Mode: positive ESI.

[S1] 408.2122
70.0654 -- 12 [C4H8N+]
72.0810 -- 7 [C4H10N+]
84.0445 -- 8 [C4H6NO+]
84.0809 -- 6 [C5H10N+]
86.0965 -- 100 [C5H12N+]
102.0549 -- 7 [C4H8NO2+]
120.0807 -- 37 [C8H10N+]
129.0658 -- 7 [C5H9N2O2+]
129.1022 -- 4 [C6H13N2O+]
132.1019 -- 11 [C6H14NO2+]
164.1070 -- 6 [C10H14NO+]
166.0862 -- 24 [C9H12NO2+]
197.1282 -- 12 [C10H17N2O2+]
199.1803 -- 12 [C11H23N2O+]
215.1391 -- 28 [C10H19N2O3+]
231.1127 -- 10 [C13H15N2O2+]
243.1335 -- 7 [C11H19N2O4+]
249.1231 -- 6 [C13H17N2O3+]
323.1962 -- 15 [C17H27N2O4+]
324.1995 -- 6
Call: Tentatively Ile-Glu-Phe, CCC(C)C(N)C(=O)NC(CCC(=O)O)C(=O)NC(Cc1ccccc1)C(=O)O or a related isomer (C20H29N3O6, [M+H]+). Estimated probability 0.52. Retention time: 173 s.
Possible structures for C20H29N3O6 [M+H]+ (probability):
  Ile-Glu-Phe, CCC(C)C(N)C(=O)NC(CCC(=O)O)C(=O)NC(Cc1ccccc1)C(=O)O (34%)
  Leu-Glu-Phe, CC(C)CC(N)C(=O)NC(CCC(=O)O)C(=O)NC(Cc1ccccc1)C(=O)O (9%)
  Glu-Ile-Phe, CCC(C)C(NC(=O)C(N)CCC(=O)O)C(=O)NC(Cc1ccccc1)C(=O)O (4%)
  something else (53%)

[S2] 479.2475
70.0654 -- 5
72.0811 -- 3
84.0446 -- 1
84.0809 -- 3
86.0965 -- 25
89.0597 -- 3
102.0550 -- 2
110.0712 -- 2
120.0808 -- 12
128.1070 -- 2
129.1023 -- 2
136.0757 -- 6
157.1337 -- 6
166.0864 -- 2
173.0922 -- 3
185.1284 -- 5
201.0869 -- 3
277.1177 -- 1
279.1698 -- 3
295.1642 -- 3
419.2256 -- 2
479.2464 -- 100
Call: Small ions: 173.0922 C7H13N2O3+, 157.1337 C8H17N2O+, 136.0757 C8H10NO+, 129.1023 C6H13N2O+, 128.1070 C7H14NO+, 120.0808 C8H10N+, 110.0712 C5H8N3+, 102.0550 C4H8NO2+, 89.0597 C4H9O2+, 86.0965 C5H12N+, 84.0809 C5H10N+, 84.0446 C4H6NO+, 72.0811 C4H10N+, 70.0654 C4H8N+. No confident formula. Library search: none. Retention time: 184 s.

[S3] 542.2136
70.0654 -- 9 [C4H8N+]
82.0289 -- 12 [C4H4NO+]
85.0397 -- 13 [C3H5N2O+]
86.0965 -- 8 [C5H12N+]
98.0236 -- 8 [C4H4NO2+]
136.0757 -- 12 [C8H10NO+]
138.0549 -- 15 [C7H8NO2+]
144.0808 -- 100 [C10H10N+]
151.0502 -- 12 [C7H7N2O2+]
154.0500 -- 8 [C7H8NO3+]
156.0809 -- 13 [C11H10N+]
172.0604 -- 20 [C7H10NO4+]
210.0914 -- 24 [C14H12NO+]
229.0818 -- 8 [C9H13N2O5+]
269.0918 -- 31 [C15H13N2O3+]
315.0973 -- 32 [C16H15N2O5+]
345.1082 -- 8 [C17H17N2O6+]
363.1284 -- 11 [C13H21N3O9+•]
381.1294 -- 47 [C17H21N2O8+]
446.1712 -- 8 [C25H24N3O5+]
458.1710 -- 9 [C26H24N3O5+]
506.1921 -- 19 [C27H28N3O7+]
Call: Best ion formula, uncertain: C27H32N3O9+. Estimated probability 0.66. Retention time: 179 s.

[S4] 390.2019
70.0654 -- 39 [C4H8N+]
72.0811 -- 23 [C4H10N+]
84.0445 -- 11 [C4H6NO+]
84.0809 -- 26 [C5H10N+]
86.0965 -- 100 [C5H12N+]
110.0713 -- 12 [C5H8N3+]
116.0705 -- 11 [C5H10NO2+]
120.0808 -- 44 [C8H10N+]
122.0269 -- 13
129.1022 -- 16 [C6H13N2O+]
130.0650 -- 16 [C9H8N+]
136.0758 -- 11 [C8H10NO+]
166.0862 -- 26 [C9H12NO2+]
193.0972 -- 31 [C10H13N2O2+]
221.1287 -- 26 [C12H17N2O2+]
230.1386 -- 28 [C11H20NO4+]
247.1072 -- 13 [C13H15N2O3+]
265.1181 -- 26 [C13H17N2O4+]
266.1258 -- 68 [C13H18N2O4+•]
319.1640 -- 11 [C17H23N2O4+]
323.1957 -- 10 [C17H27N2O4+]
390.2005 -- 47 [precursor]
Call: Best ion formula, uncertain: C20H28N3O5+. Estimated probability 0.70. Retention time: 182 s.

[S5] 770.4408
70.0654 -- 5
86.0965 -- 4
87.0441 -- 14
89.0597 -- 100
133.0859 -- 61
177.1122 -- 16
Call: Small ions: 133.0859 C6H13O3+, 89.0597 C4H9O2+, 87.0441 C4H7O2+. No confident formula. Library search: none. Retention time: 174 s.

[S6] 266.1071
57.0703 -- 11 [C4H9+]
72.0810 -- 4 [C4H10N+]
84.0809 -- 4 [C5H10N+]
85.0649 -- 7 [C5H9O+]
86.0965 -- 11 [C5H12N+]
119.0492 -- 6 [C8H7O+]
120.0808 -- 31 [C8H10N+]
123.0441 -- 8
124.0757 -- 6 [C7H10NO+]
136.0757 -- 100 [C8H10NO+]
137.0791 -- 4
147.0440 -- 6
165.0547 -- 51
182.0496 -- 65 [C6H8N5S+]
182.0812 -- 61
194.1175 -- 17
231.0699 -- 7 [C11H11N4S+]
248.0963 -- 20 [C11H14N5S+]
266.1068 -- 55 [precursor]
Call: [M+H]+ of C11H15N5OS; best candidate, uncertain: CSc1nc(NCC=C(C)CO)c2[nH]cnc2n1. Class: Imidazopyrimidines. A better scan would help confirm this. Estimated probability 0.67. Retention time: 181 s.
Possible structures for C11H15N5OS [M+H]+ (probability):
  CSc1nc(NCC=C(C)CO)c2[nH]cnc2n1 (67%)
  something else (33%)

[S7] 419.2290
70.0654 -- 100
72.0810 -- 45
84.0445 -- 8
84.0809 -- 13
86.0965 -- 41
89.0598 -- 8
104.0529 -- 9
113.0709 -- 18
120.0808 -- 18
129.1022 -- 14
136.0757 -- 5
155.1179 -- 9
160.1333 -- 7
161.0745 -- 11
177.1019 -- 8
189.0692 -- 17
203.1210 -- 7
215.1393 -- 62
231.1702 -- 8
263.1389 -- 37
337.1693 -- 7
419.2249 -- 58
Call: Small ions: 160.1333 C8H18NO2+, 155.1179 C8H15N2O+, 136.0757 C8H10NO+, 129.1022 C6H13N2O+, 120.0808 C8H10N+, 113.0709 C5H9N2O+, 89.0598 C4H9O2+, 86.0965 C5H12N+, 84.0809 C5H10N+, 84.0445 C4H6NO+, 72.0810 C4H10N+, 70.0654 C4H8N+. Formula candidates: C21H31N4O5+ 0.20. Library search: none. Retention time: 176 s.

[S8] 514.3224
70.0654 -- 50 [C4H8N+]
86.0965 -- 50 [C5H12N+]
187.1078 -- 100 [C8H15N2O3+]
197.1284 -- 14 [C10H17N2O2+]
300.1913 -- 6 [C14H26N3O4+]
310.2118 -- 5 [C16H28N3O3+]
Call: Best ion formula, uncertain: C24H44N5O7+. Estimated probability 0.67. Retention time: 176 s.

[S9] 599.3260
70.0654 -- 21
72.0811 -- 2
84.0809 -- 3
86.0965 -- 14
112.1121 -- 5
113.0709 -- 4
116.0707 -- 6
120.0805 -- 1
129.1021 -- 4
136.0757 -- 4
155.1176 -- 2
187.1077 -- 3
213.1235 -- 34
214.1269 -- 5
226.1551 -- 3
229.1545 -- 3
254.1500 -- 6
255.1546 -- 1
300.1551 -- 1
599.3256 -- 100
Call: Small ions: 136.0757 C8H10NO+, 116.0707 C5H10NO2+, 113.0709 C5H9N2O+, 112.1121 C7H14N+, 86.0965 C5H12N+, 84.0809 C5H10N+, 72.0811 C4H10N+, 70.0654 C4H8N+. No confident formula. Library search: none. Retention time: 180 s.

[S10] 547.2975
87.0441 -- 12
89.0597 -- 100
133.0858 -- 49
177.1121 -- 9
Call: Small ions: 89.0597 C4H9O2+, 87.0441 C4H7O2+. Formula candidates: C23H47O14+ 0.14; C24H43N4O10+ 0.12. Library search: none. Retention time: 175 s.

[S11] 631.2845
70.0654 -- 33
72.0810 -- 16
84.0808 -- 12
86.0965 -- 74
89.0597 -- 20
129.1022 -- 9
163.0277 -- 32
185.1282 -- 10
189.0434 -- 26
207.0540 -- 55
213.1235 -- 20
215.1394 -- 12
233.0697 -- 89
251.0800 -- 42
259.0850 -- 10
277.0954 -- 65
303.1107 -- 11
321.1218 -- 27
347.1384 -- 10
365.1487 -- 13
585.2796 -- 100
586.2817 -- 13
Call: Losses from the precursor: CH2O2 to 585.2796. Small ions: 129.1022 C6H13N2O+, 89.0597 C4H9O2+, 86.0965 C5H12N+, 84.0808 C5H10N+, 72.0810 C4H10N+, 70.0654 C4H8N+. No confident formula. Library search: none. Retention time: 178 s.

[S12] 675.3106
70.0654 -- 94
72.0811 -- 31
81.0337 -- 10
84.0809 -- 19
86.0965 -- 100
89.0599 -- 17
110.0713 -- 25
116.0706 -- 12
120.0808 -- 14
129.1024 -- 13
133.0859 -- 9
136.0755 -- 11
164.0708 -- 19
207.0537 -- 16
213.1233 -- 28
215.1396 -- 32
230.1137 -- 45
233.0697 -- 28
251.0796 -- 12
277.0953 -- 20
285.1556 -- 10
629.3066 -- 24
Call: Losses from the precursor: CH2O2 to 629.3066. Small ions: 133.0859 C6H13O3+, 129.1024 C6H13N2O+, 120.0808 C8H10N+, 116.0706 C5H10NO2+, 110.0713 C5H8N3+, 89.0599 C4H9O2+, 86.0965 C5H12N+, 84.0809 C5H10N+, 81.0337 C5H5O+, 72.0811 C4H10N+, 70.0654 C4H8N+. Formula candidates: C34H47N2O12+ 0.40. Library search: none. Retention time: 184 s.

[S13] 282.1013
69.0702 -- 4 [C5H9+]
70.0654 -- 8 [C4H8N+]
72.0811 -- 6 [C4H10N+]
84.0809 -- 14 [C5H10N+]
86.0965 -- 20 [C5H12N+]
89.0597 -- 14
110.0713 -- 12 [C5H8N3+]
120.0808 -- 17 [C8H10N+]
124.0758 -- 3 [C7H10NO+]
129.1021 -- 7 [C6H13N2O+]
133.0859 -- 6
136.0762 -- 3 [C8H10NO+]
169.0972 -- 8 [C8H13N2O2+]
182.0495 -- 13 [C6H8N5S+]
194.0495 -- 8 [C7H8N5S+]
264.0911 -- 67 [C11H14N5OS+]
265.0931 -- 4
282.1016 -- 100 [precursor]
Call: Best ion formula, uncertain: C11H16N5O2S+. Estimated probability 0.51. Retention time: 181 s.

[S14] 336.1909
70.0654 -- 9 [C4H8N+]
72.0811 -- 7 [C4H10N+]
75.0555 -- 15 [C2H7N2O+]
84.0809 -- 7 [C5H10N+]
86.0965 -- 57 [C5H12N+]
120.0808 -- 93 [C8H10N+]
124.0757 -- 5 [C7H10NO+]
129.1022 -- 5 [C6H13N2O+]
132.1019 -- 8 [C6H14NO2+]
143.1180 -- 100 [C7H15N2O+]
166.0863 -- 24 [C9H12NO2+]
171.1128 -- 13 [C8H15N2O2+]
177.1023 -- 28 [C10H13N2O+]
178.0863 -- 5 [C10H12NO2+]
189.1234 -- 4 [C8H17N2O3+]
205.0973 -- 7 [C11H13N2O2+]
Call: Tentatively Gly-Leu-Phe, CC(C)CC(NC(=O)CN)C(=O)NC(Cc1ccccc1)C(=O)O or a related isomer (C17H25N3O4, [M+H]+). Estimated probability 0.52. Retention time: 179 s.
Possible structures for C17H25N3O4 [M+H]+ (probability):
  Gly-Leu-Phe, CC(C)CC(NC(=O)CN)C(=O)NC(Cc1ccccc1)C(=O)O (29%)
  Gly-Phe-Leu, CC(C)CC(NC(=O)C(Cc1ccccc1)NC(=O)CN)C(=O)O (5%)
  Gly-Phe-Ile, CCC(C)C(NC(=O)C(Cc1ccccc1)NC(=O)CN)C(=O)O (5%)
  Gly-Ile-Phe, CCC(C)C(NC(=O)CN)C(=O)NC(Cc1ccccc1)C(=O)O (5%)
  something else (56%)

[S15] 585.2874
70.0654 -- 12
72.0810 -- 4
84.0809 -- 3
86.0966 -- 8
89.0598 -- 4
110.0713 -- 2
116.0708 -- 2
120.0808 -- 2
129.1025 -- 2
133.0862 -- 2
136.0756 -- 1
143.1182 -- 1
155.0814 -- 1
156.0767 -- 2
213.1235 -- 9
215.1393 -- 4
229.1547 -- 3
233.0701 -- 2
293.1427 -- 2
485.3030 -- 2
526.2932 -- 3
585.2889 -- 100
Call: Small ions: 156.0767 C6H10N3O2+, 143.1182 C7H15N2O+, 133.0862 C6H13O3+, 129.1025 C6H13N2O+, 120.0808 C8H10N+, 116.0708 C5H10NO2+, 89.0598 C4H9O2+, 86.0966 C5H12N+, 84.0809 C5H10N+, 72.0810 C4H10N+, 70.0654 C4H8N+. No confident formula. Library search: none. Retention time: 177 s.

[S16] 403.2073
70.0654 -- 19 [C4H8N+]
72.0811 -- 23 [C4H10N+]
74.0603 -- 8 [C3H8NO+]
82.0652 -- 10 [C5H8N+]
84.0809 -- 16 [C5H10N+]
86.0965 -- 59 [C5H12N+]
104.0528 -- 7
110.0712 -- 7
120.0807 -- 7 [C8H10N+]
127.0866 -- 14 [C6H11N2O+]
129.1023 -- 8 [C6H13N2O+]
132.1019 -- 8 [C6H14NO2+]
136.0756 -- 9 [C8H10NO+]
143.1179 -- 9 [C7H15N2O+]
195.1492 -- 58 [C11H19N2O+]
226.1073 -- 14 [C11H16NO4+]
241.1547 -- 59 [C12H21N2O3+]
244.1168 -- 9 [C11H18NO5+]
367.1865 -- 12 [C18H27N2O6+]
385.1973 -- 68 [C18H29N2O7+]
386.2010 -- 7
403.2079 -- 100 [precursor]
Call: Best ion formula, uncertain: C18H31N2O8+. Estimated probability 0.74. Retention time: 177 s.

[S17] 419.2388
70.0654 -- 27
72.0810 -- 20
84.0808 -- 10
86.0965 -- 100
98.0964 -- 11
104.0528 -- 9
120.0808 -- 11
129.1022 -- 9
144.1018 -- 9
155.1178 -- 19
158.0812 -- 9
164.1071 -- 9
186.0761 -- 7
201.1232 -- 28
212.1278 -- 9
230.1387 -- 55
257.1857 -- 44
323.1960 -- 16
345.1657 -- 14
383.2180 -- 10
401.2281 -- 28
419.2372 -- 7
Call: Losses from the precursor: H2O to 401.2281, 2 H2O to 383.2180, C6H10O5 to 257.1857. Formula candidates: C19H35N2O8+ 0.83. The first would be C19H34N2O8 as [M+H]+. If C19H35N2O8+: fragment formulas: 401.2281 C19H33N2O7+, 383.2180 C19H31N2O6+, 345.1657 C15H25N2O7+, 323.1960 C17H27N2O4+, 257.1857 C13H25N2O3+, 230.1387 C11H20NO4+, 212.1278 C11H18NO3+, 201.1232 C9H17N2O3+, 186.0761 C8H12NO4+, 164.1071 C10H14NO+, 158.0812 C7H12NO3+, 155.1178 C8H15N2O+, 144.1018 C7H14NO2+, 129.1022 C6H13N2O+, 120.0808 C8H10N+, 98.0964 C6H12N+, 86.0965 C5H12N+, 84.0808 C5H10N+, 72.0810 C4H10N+, 70.0654 C4H8N+. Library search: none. Retention time: 172 s.

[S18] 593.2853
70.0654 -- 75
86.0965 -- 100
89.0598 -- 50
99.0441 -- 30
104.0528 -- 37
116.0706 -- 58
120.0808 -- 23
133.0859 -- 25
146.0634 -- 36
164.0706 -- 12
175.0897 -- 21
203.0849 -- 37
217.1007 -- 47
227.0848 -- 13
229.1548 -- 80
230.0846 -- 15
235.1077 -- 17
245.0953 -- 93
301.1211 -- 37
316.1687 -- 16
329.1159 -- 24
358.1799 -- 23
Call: Small ions: 133.0859 C6H13O3+, 120.0808 C8H10N+, 116.0706 C5H10NO2+, 99.0441 C5H7O2+, 89.0598 C4H9O2+, 86.0965 C5H12N+, 70.0654 C4H8N+. No confident formula. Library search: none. Retention time: 185 s.

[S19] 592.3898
70.0654 -- 8
87.0441 -- 10 [C4H7O2+]
89.0598 -- 100 [C4H9O2+]
133.0860 -- 64 [C6H13O3+]
177.1122 -- 17 [C8H17O4+]
279.1335 -- 6
Call: C26H58NO13+; most likely C26H54O13 as [M+NH4]+. No structure assigned. Class: Organooxygen compounds. Estimated probability 0.76. Retention time: 177 s.
Possible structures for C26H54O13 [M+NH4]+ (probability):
  CCOCCOCCOCCOCCOCCOCCOCCOCCOCCOCCOCCOCCO (43%)
  OCCOCCOCCOCCOCCOCCCCOCCOCCOCCOCCOCCOCCO (5%)
  something else (52%)

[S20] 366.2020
60.0448 -- 9 [C2H6NO+]
70.0654 -- 9 [C4H8N+]
72.0810 -- 6 [C4H10N+]
84.0809 -- 6 [C5H10N+]
86.0965 -- 51 [C5H12N+]
87.0554 -- 16 [C3H7N2O+]
120.0808 -- 40 [C8H10N+]
128.1070 -- 8 [C7H14NO+]
162.0914 -- 9 [C10H12NO+]
166.0863 -- 11 [C9H12NO2+]
173.1286 -- 100 [C8H17N2O2+]
201.1234 -- 17 [C9H17N2O3+]
207.1129 -- 60 [C11H15N2O2+]
235.1077 -- 8 [C12H15N2O3+]
Call: Tentatively Ser-Leu-Phe, CC(C)CC(NC(=O)C(N)CO)C(=O)NC(Cc1ccccc1)C(=O)O or a related isomer (C18H27N3O5, [M+H]+). Estimated probability 0.52. Retention time: 177 s.
Possible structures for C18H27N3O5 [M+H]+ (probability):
  Ser-Leu-Phe, CC(C)CC(NC(=O)C(N)CO)C(=O)NC(Cc1ccccc1)C(=O)O (26%)
  Ser-Ile-Phe, CCC(C)C(NC(=O)C(N)CO)C(=O)NC(Cc1ccccc1)C(=O)O (7%)
  something else (67%)

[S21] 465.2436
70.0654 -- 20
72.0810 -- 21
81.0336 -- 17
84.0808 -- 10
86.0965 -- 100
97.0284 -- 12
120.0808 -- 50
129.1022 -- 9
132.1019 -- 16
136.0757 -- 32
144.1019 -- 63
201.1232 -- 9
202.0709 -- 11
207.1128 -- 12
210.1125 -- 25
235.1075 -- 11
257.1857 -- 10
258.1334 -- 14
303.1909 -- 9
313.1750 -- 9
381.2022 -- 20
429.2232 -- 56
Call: Losses from the precursor: 2 H2O to 429.2232. Formula candidates: C20H37N2O10+ 0.51. If C20H37N2O10+: peaks explained: 429.2232 C20H33N2O8+, 381.2022 C19H29N2O6+, 313.1750 C15H25N2O5+, 303.1909 C14H27N2O5+, 258.1334 C12H20NO5+, 257.1857 C13H25N2O3+, 235.1075 C12H15N2O3+, 210.1125 C11H16NO3+, 207.1128 C11H15N2O2+, 202.0709 C8H12NO5+, 201.1232 C9H17N2O3+, 144.1019 C7H14NO2+, 136.0757 C8H10NO+, 132.1019 C6H14NO2+, 129.1022 C6H13N2O+, 120.0808 C8H10N+, 97.0284 C5H5O2+, 86.0965 C5H12N+, 84.0808 C5H10N+, 81.0336 C5H5O+, 72.0810 C4H10N+, 70.0654 C4H8N+. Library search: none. Retention time: 172 s.

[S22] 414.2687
70.0654 -- 47
72.0811 -- 32
73.0287 -- 9 [C3H5O2+]
84.0809 -- 12
86.0965 -- 72
87.0441 -- 58 [C4H7O2+]
89.0598 -- 100 [C4H9O2+]
115.0754 -- 36 [C6H11O2+]
116.0707 -- 7
120.0809 -- 7
129.1022 -- 11
133.0860 -- 50 [C6H13O3+]
136.0759 -- 5
146.1653 -- 15
157.1337 -- 13
169.0971 -- 7
172.1332 -- 18 [C9H18NO2+]
177.1123 -- 10 [C8H17O4+]
185.1285 -- 8
185.1647 -- 9
229.1549 -- 23
414.2711 -- 7 [precursor]
Call: Best ion formula, uncertain: C18H40NO9+. Estimated probability 0.71. Retention time: 177 s.

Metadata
Species: Homo sapiens
Mass spectrometer: Q Exactive
Study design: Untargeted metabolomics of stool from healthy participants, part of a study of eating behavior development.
Extract: ethanol-water (9:1)
Method: C18 RP-UHPLC, Q Exactive, positive mode
Material: stool
Clinical group: healthy
Data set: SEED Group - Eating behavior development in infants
Keywords: Metabolomics
Repository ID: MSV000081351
